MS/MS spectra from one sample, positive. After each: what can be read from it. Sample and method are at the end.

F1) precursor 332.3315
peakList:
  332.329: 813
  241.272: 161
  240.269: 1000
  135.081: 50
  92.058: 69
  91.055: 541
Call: Formula candidates: C23H42N+ (score 0.75, explains 66%). Assuming C23H42N+: peaks explained: 240.269 C16H34N+, 91.055 C7H7+. It comes off at 420 s.

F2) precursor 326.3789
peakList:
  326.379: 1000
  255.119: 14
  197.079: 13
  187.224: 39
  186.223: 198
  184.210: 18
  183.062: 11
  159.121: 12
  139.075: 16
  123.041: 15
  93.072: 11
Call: Ion formula C22H48N+; adduct and structure open. Class: Organonitrogen compounds. This scan alone may not settle the call. Estimated probability 0.98. It comes off at 442 s.
Peak formulas, by exact mass: 186.223 C12H28N+; 326.379 C22H48N+ precursor

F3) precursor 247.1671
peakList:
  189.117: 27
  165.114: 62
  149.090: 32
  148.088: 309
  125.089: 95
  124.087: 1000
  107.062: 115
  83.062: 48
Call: Best ion formula, uncertain: C12H19N6+. Estimated probability 0.74. It comes off at 569 s.
Peak formulas, by exact mass: 83.062 C4H7N2+; 107.062 C6H7N2+; 124.087 C6H10N3+; 148.088 C8H10N3+ (C4H9N3 lost); 165.114 C8H13N4+ (C4H6N2 lost)

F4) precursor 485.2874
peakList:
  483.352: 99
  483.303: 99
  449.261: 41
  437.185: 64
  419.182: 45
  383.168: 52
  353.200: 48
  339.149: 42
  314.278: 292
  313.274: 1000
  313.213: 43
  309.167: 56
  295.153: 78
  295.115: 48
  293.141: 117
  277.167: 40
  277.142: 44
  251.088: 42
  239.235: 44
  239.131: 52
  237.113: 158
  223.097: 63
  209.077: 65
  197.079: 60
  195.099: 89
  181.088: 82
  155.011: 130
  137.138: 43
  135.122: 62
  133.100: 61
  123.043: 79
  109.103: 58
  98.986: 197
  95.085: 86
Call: Probably LPG 16:0, C22H45O9P, as [M+H]+. Estimated probability 0.71. It comes off at 403 s.
Peak formulas, by exact mass: 95.085 C7H11+; 98.986 H4O4P+; 109.103 C8H13+; 155.011 C3H8O5P+; 181.088 C10H13O3+; 223.097 C12H15O4+; 239.131 C13H19O4+; 277.167 C13H25O6+; 313.213 C14H34O5P+; 313.274 C19H37O3+; 353.200 C19H29O6+

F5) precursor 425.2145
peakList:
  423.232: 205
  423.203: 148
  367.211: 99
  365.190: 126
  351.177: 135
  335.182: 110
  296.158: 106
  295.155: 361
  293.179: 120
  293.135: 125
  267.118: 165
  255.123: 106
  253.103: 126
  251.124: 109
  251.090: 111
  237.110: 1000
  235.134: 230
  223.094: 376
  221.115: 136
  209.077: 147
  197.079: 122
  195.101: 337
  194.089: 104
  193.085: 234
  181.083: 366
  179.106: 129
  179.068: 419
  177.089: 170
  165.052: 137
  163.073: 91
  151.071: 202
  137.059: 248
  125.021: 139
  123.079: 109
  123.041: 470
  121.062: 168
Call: C20H34NaO8+; most likely C20H34O8 as [M+Na]+. No structure assigned. Estimated probability 0.90. It comes off at 565 s.
Peak formulas, by exact mass: 121.062 C6H10NaO+; 123.079 C6H12NaO+; 125.021 C4H6NaO3+; 137.059 C6H10NaO2+; 163.073 C8H12NaO2+; 165.052 C7H10NaO3+; 177.089 C9H14NaO2+; 179.068 C8H12NaO3+; 181.083 C8H14NaO3+; 193.085 C9H14NaO3+; 197.079 C8H14NaO4+; 221.115 C11H18NaO3+; 223.094 C10H16NaO4+; 251.090 C11H16NaO5+; 293.179 C17H25O4+; 351.177 C17H28NaO6+ (C3H6O2 lost)

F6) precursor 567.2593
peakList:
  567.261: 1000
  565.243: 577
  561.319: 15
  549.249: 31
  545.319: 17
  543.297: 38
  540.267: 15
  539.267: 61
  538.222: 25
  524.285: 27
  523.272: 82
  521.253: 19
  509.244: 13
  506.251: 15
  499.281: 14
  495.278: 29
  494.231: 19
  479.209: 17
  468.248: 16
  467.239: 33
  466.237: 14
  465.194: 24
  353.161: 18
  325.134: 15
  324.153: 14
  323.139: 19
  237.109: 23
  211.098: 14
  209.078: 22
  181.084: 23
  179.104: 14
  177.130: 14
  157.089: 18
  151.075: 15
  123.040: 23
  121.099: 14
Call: Neutral losses: CO to 539.267, CO2 to 523.272. Formula candidates: C27H39N2O11+ (score 0.11, explains 91%). It comes off at 412 s.

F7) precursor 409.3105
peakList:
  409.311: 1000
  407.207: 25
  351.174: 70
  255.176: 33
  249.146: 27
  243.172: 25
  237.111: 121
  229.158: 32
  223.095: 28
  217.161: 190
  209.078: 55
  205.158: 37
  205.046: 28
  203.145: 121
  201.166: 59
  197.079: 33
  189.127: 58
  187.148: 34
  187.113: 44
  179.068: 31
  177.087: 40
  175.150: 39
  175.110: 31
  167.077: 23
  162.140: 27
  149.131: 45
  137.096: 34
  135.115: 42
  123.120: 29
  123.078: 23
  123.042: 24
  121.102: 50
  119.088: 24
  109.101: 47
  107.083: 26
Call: Best ion formula, uncertain: C28H41O2+. Estimated probability 0.53. It comes off at 457 s.
Ranked candidates for C28H40O2 [M+H]+: 39% CC1CC(=O)CC2(C)C1CCC1(C)C2CC=C2C3=C(CCC(C)(C)C3=O)CCC21C; 61% something else
Peak formulas, by exact mass: 109.101 C8H13+; 119.088 C9H11+; 121.102 C9H13+; 137.096 C9H13O+; 175.150 C13H19+; 187.113 C13H15O+; 187.148 C14H19+; 189.127 C13H17O+; 201.166 C15H21+; 203.145 C14H19O+; 205.158 C14H21O+; 217.161 C15H21O+; 229.158 C16H21O+; 255.176 C18H23O+; 409.311 C28H41O2+ precursor

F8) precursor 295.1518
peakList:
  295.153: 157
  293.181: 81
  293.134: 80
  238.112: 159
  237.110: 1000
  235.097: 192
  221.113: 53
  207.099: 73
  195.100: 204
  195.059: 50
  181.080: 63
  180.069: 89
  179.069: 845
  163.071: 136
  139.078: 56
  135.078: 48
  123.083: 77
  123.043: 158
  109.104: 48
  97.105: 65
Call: Best ion formula, uncertain: C14H24NaO5+. Estimated probability 0.80. It comes off at 554 s.
Ranked candidates for C14H24O5 [M+Na]+: 16% 1,2-bis[(4S)-2,2-dimethyl-1,3-dioxolan-4-yl]but-3-en-2-ol, C=CC(O)(CC1COC(C)(C)O1)C1COC(C)(C)O1; 84% something else
Peak formulas, by exact mass: 123.083 C8H11O+; 135.078 C7H12NaO+; 179.069 C8H12NaO3+; 195.100 C9H16NaO3+; 207.099 C10H16NaO3+ (C4H8O2 lost); 235.097 C11H16NaO4+ (C3H8O lost); 295.153 C14H24NaO5+ precursor

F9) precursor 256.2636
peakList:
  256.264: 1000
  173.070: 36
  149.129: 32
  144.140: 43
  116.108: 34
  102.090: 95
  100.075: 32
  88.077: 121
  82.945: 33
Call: [M+H]+ of C16H33NO; probably Palmitamide, CCCCCCCCCCCCCCCC(N)=O or a near isomer. Class: Fatty Acyls. Estimated probability 0.72. It comes off at 460 s.
Ranked candidates for C16H33NO [M+H]+: 72% Palmitamide, CCCCCCCCCCCCCCCC(N)=O; 28% something else
Peak formulas, by exact mass: 88.077 C4H10NO+; 100.075 C5H10NO+; 116.108 C6H14NO+; 144.140 C8H18NO+; 256.264 C16H34NO+ precursor

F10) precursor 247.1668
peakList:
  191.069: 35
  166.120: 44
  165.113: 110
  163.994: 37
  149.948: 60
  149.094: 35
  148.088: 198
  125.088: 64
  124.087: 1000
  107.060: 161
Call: Best ion formula, uncertain: C12H19N6+. Estimated probability 0.74. It comes off at 506 s.
Peak formulas, by exact mass: 107.060 C6H7N2+; 124.087 C6H10N3+; 148.088 C8H10N3+ (C4H9N3 lost); 165.113 C8H13N4+ (C4H6N2 lost)

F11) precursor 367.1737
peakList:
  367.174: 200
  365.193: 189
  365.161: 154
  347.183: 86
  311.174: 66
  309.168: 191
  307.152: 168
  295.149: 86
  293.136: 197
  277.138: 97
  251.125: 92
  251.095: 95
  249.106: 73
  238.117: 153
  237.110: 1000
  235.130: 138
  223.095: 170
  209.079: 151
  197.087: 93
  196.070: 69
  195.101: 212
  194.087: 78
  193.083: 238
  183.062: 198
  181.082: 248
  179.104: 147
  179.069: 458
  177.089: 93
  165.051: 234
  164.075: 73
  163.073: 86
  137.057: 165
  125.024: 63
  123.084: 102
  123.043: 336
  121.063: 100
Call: Best ion formula, uncertain: C17H28NaO7+. The call may need more than this one scan. Estimated probability 0.69. It comes off at 531 s.
Peak formulas, by exact mass: 121.063 C6H10NaO+; 125.024 C6H5O3+; 137.057 C6H10NaO2+; 163.073 C8H12NaO2+; 177.089 C9H14NaO2+; 179.069 C8H12NaO3+; 179.104 C9H16NaO2+; 193.083 C9H14NaO3+; 209.079 C9H14NaO4+; 223.095 C10H16NaO4+; 235.130 C12H20NaO3+; 251.125 C12H20NaO4+; 293.136 C14H22NaO5+ (C3H6O2 lost); 307.152 C15H24NaO5+ (C2H4O2 lost); 309.168 C15H26NaO5+ (C2H2O2 lost); 367.174 C17H28NaO7+ precursor

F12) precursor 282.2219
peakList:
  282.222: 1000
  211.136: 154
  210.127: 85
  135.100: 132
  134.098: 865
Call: [M+H]+ of C20H27N; best candidate, uncertain: N-phenyl-4-(2,4,4-trimethylpentan-2-yl)aniline, CC(C)(C)CC(C)(C)c1ccc(Nc2ccccc2)cc1. Class: Benzene and substituted derivatives. Estimated probability 0.58. It comes off at 489 s.
Ranked candidates for C20H27N [M+H]+: 58% N-phenyl-4-(2,4,4-trimethylpentan-2-yl)aniline, CC(C)(C)CC(C)(C)c1ccc(Nc2ccccc2)cc1; 10% DBDPA, CC(C)(C)c1ccc(Nc2ccc(C(C)(C)C)cc2)cc1; 6% 4-(2-methylheptan-2-yl)-N-phenylaniline, CCCCCC(C)(C)c1ccc(Nc2ccccc2)cc1; 26% something else
Peak formulas, by exact mass: 134.098 C9H12N+; 210.127 C15H16N+ (C5H12 lost); 282.222 C20H28N+ precursor

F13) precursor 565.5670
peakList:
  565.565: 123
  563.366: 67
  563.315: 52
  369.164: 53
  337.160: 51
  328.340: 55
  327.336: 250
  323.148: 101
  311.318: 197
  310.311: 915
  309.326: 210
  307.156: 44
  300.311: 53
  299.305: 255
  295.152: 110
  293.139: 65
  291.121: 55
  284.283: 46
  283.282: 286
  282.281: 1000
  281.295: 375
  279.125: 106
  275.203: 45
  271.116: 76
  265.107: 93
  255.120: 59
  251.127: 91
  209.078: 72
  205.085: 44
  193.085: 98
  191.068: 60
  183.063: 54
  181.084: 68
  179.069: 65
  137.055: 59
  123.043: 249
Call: C36H73N2O2+; most likely C36H72N2O2 as [M+H]+. No structure assigned. This scan alone may not settle the call. Estimated probability 0.73. It comes off at 537 s.
Ranked candidates for C36H72N2O2 [M+H]+: 23% N-[2-(hexadecanoylamino)ethyl]octadecanamide, CCCCCCCCCCCCCCCCCC(=O)NCCNC(=O)CCCCCCCCCCCCCCC; 12% N-[4-(hexadecanoylamino)butyl]hexadecanamide, CCCCCCCCCCCCCCCC(=O)NCCCCNC(=O)CCCCCCCCCCCCCCC; 65% something else
Peak formulas, by exact mass: 281.295 C18H37N2+; 282.281 C18H36NO+; 299.305 C18H39N2O+; 309.326 C20H41N2+; 310.311 C20H40NO+; 327.336 C20H43N2O+; 565.565 C36H73N2O2+ precursor

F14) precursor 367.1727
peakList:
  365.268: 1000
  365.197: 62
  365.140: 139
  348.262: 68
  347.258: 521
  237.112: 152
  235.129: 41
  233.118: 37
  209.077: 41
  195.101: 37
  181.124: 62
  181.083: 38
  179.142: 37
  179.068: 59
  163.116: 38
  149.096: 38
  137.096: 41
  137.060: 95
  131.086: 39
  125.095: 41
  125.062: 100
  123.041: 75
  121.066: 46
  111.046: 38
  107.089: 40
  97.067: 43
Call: Best ion formula, uncertain: C17H28NaO7+. The call may need more than this one scan. Some main peaks are unassigned, so the spectrum may be mixed. It comes off at 398 s.

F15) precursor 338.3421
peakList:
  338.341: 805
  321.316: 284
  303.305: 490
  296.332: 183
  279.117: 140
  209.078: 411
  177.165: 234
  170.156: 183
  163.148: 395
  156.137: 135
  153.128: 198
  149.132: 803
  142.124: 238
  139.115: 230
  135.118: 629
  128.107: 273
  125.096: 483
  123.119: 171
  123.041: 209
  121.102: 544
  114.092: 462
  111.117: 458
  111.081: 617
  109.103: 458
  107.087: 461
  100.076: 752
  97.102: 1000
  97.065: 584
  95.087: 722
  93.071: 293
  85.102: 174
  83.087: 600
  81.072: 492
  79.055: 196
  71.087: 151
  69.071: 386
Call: C22H44NO+; most likely C22H43NO as [M+H]+. No structure assigned. Class: Fatty Acyls. Estimated probability 0.95. It comes off at 576 s.
Peak formulas, by exact mass: 69.071 C5H9+; 71.087 C5H11+; 79.055 C6H7+; 81.072 C6H9+; 83.087 C6H11+; 85.102 C6H13+; 93.071 C7H9+; 95.087 C7H11+; 97.065 C6H9O+; 97.102 C7H13+; 100.076 C5H10NO+; 107.087 C8H11+; 109.103 C8H13+; 111.081 C7H11O+; 111.117 C8H15+; 114.092 C6H12NO+; 121.102 C9H13+; 123.119 C9H15+; 125.096 C8H13O+; 128.107 C7H14NO+; 135.118 C10H15+; 142.124 C8H16NO+; 149.132 C11H17+; 153.128 C10H17O+; 163.148 C12H19+; 170.156 C10H20NO+; 177.165 C13H21+; 296.332 C20H42N+ (C2H2O lost); 303.305 C22H39+ (H2O + NH3 lost); 321.316 C22H41O+ (NH3 lost); 338.341 C22H44NO+ precursor

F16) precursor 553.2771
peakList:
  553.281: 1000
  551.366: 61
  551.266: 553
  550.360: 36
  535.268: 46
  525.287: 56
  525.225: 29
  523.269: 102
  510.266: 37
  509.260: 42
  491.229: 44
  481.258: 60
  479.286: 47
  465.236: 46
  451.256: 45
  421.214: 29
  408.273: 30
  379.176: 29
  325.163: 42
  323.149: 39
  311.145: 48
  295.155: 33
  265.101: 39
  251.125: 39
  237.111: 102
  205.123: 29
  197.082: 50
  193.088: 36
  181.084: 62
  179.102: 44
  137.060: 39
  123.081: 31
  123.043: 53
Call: Best ion formula, uncertain: C30H42NaO8+. This scan alone may not settle the call. It comes off at 451 s.

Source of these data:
Sample origin: Rhinoceros unicornis
Acquired on: maXis
Study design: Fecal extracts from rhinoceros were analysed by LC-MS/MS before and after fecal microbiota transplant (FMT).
Method: maXis C18 UHPLC positive
Material: feces
Extract: methanol
Dataset: SD Zoo - Rhino FMT - Maxis
Keywords: Rhino, fecal
Repository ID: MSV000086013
